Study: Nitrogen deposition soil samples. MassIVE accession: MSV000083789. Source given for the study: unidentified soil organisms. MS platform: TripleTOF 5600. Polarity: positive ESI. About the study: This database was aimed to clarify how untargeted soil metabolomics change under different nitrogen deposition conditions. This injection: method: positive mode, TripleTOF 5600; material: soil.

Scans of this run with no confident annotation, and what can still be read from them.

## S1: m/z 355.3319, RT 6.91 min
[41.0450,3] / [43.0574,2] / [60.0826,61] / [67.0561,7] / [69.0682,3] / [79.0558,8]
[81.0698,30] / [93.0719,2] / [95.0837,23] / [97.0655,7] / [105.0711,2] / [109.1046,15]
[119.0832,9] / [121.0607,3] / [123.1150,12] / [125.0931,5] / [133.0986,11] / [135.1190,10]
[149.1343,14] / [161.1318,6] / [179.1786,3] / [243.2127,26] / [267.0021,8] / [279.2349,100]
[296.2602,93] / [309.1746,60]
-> Tentative composition C21H43N2O2+. Some main peaks are unassigned, so the spectrum may be mixed.

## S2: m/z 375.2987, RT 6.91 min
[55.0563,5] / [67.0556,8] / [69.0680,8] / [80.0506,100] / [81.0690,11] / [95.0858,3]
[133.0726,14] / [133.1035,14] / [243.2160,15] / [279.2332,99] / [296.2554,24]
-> Likely formula C23H38N2O2 ([M+H]+, ion C23H39N2O2+). Confidence 0.77.
Peak formulas, by exact mass: m/z 67.0556 C5H7+; m/z 80.0506 C5H6N+; m/z 81.0690 C6H9+; m/z 279.2332 C18H31O2+ (C5H8N2 lost)

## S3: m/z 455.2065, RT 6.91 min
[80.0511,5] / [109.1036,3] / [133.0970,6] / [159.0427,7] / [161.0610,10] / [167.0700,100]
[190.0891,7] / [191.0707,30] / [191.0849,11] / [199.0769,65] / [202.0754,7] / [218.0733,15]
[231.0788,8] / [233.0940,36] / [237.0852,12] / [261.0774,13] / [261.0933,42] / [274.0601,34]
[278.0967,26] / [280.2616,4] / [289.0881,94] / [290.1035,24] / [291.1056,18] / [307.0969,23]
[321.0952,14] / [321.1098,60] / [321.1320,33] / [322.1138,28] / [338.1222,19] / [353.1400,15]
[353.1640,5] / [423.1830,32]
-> Tentative composition C26H31O7+. A better scan would help confirm this. Confidence 0.81.
Peak formulas, by exact mass: m/z 159.0427 C10H7O2+; m/z 161.0610 C10H9O2+; m/z 167.0700 C9H11O3+; m/z 191.0707 C11H11O3+; m/z 191.0849 C15H11+; m/z 199.0769 C13H11O2+; m/z 231.0788 C17H11O+; m/z 233.0940 C17H13O+; m/z 261.0774 C14H13O5+; m/z 261.0933 C18H13O2+; m/z 307.0969 C19H15O4+; m/z 321.0952 C16H17O7+; m/z 321.1098 C20H17O4+; m/z 321.1320 C17H21O6+; m/z 353.1400 C21H21O5+; m/z 423.1830 C25H27O6+ (CH4O lost)

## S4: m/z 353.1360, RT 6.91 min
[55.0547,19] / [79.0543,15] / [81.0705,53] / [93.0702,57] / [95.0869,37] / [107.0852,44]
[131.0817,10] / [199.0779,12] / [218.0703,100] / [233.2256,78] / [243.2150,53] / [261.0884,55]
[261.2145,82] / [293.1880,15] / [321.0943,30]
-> Low-mass fragments fit 95.0869 C7H11+, 93.0702 C7H9+, 81.0705 C6H9+, 55.0547 C4H7+.

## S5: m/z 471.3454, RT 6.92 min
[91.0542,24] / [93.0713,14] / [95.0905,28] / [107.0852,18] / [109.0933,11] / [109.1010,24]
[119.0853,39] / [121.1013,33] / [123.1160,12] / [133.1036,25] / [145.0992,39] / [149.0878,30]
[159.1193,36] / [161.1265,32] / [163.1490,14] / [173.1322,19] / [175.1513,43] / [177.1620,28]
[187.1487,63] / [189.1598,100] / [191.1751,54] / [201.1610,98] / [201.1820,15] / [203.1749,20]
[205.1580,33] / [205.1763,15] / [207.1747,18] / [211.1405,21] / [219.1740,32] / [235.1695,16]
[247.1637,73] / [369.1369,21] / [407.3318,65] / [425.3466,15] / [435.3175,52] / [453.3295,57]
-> Ion formula C30H47O4+; adduct and structure open. A better scan would help confirm this.

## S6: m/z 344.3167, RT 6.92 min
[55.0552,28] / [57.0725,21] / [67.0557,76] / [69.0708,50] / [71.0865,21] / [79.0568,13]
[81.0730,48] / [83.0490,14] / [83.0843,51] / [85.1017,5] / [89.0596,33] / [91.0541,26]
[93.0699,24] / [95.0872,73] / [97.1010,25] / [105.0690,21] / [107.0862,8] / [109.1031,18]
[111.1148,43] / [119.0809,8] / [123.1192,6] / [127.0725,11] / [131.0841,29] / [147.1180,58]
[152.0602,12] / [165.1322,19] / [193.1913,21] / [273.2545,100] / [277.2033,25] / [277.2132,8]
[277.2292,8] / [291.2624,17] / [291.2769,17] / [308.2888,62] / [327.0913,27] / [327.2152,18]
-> Tentative composition C20H42NO3+. Confidence 0.83.
Peak formulas, by exact mass: m/z 55.0552 C4H7+; m/z 67.0557 C5H7+; m/z 69.0708 C5H9+; m/z 71.0865 C5H11+; m/z 83.0490 C5H7O+; m/z 83.0843 C6H11+; m/z 85.1017 C6H13+; m/z 91.0541 C7H7+; m/z 93.0699 C7H9+; m/z 95.0872 C7H11+; m/z 97.1010 C7H13+; m/z 105.0690 C8H9+; m/z 107.0862 C8H11+; m/z 131.0841 C10H11+; m/z 147.1180 C11H15+

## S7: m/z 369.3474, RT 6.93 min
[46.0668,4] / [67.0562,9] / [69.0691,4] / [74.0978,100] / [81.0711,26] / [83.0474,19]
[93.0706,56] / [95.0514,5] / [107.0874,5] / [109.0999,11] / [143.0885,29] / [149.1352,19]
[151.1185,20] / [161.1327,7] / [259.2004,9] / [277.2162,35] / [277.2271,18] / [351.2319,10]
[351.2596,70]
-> Low-mass fragments fit 93.0706 C7H9+, 81.0711 C6H9+, 74.0978 C4H12N+.

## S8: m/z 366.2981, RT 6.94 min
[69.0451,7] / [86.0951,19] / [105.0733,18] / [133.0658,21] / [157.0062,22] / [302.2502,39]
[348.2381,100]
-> Low-mass fragments fit 86.0951 C5H12N+, 69.0451 C3H5N2+. Often a marker: 86.0951 (leucine or isoleucine immonium); isomers are possible.

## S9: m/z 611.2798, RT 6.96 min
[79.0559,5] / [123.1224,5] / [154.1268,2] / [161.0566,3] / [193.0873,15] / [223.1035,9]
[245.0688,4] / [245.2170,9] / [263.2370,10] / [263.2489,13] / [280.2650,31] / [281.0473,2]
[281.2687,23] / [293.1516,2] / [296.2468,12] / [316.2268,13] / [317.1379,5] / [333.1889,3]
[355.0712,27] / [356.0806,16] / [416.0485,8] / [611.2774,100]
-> Ion formula C32H44NaO10+; adduct and structure open. Another ion of the same compound would help confirm this.

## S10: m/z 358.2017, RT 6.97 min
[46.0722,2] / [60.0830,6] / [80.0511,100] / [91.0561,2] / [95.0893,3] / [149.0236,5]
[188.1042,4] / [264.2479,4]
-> Tentative composition C21H28NO4+. Confidence 0.68.
Peak formulas, by exact mass: m/z 80.0511 C5H6N+; m/z 149.0236 C8H5O3+

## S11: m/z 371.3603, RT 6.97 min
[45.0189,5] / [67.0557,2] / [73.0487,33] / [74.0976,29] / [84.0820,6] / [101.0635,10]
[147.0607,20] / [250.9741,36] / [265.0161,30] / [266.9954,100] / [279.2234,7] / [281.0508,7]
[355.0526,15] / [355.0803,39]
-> Low-mass fragments fit 84.0820 C5H10N+, 74.0976 C4H12N+.

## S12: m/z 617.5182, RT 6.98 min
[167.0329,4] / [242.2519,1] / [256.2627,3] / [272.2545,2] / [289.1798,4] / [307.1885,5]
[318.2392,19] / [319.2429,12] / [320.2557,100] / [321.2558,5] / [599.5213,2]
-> Tentative composition C36H70N2NaO4+. Confidence 0.68.
Peak formulas, by exact mass: m/z 318.2392 C18H33NNaO2+

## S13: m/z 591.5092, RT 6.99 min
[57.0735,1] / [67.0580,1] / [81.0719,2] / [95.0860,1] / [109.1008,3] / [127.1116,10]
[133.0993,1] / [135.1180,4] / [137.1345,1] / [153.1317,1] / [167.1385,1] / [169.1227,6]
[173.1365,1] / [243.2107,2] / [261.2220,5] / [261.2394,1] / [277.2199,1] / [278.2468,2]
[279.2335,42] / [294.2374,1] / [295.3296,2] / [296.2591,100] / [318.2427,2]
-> Possibly a dimer of the ion at 296.2591. Candidate ion formulas, none certain: C36H67N2O4+ (score 0.18, explains 78%).

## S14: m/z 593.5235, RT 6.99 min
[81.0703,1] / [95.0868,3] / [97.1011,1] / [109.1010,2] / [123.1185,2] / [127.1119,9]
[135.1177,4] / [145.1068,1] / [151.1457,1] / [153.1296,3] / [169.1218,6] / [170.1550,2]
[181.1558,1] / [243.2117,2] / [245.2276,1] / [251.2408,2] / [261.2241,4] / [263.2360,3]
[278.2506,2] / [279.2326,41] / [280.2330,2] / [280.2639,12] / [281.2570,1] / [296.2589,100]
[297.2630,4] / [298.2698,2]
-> Candidate ion formulas, none certain: C36H69N2O4+ (score 0.42, explains 84%).

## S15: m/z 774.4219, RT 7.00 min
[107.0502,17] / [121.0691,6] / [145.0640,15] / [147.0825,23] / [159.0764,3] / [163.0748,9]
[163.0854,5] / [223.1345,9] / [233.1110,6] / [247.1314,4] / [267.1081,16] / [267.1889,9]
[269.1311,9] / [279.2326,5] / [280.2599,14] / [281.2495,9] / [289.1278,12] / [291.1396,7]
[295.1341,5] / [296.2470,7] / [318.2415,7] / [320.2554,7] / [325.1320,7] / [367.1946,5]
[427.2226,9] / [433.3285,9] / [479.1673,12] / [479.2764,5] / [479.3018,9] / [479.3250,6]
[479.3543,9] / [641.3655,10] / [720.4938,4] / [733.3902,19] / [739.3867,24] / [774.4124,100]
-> Losses from the precursor: H2O + NH3 to 739.3867.

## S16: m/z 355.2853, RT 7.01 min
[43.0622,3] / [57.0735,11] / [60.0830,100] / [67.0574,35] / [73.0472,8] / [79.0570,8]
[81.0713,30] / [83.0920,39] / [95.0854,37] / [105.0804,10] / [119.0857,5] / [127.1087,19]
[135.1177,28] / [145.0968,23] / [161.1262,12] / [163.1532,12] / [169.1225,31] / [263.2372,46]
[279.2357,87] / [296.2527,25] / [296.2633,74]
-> Tentative composition C21H39O4+. Some main peaks are unassigned, so the spectrum may be mixed.
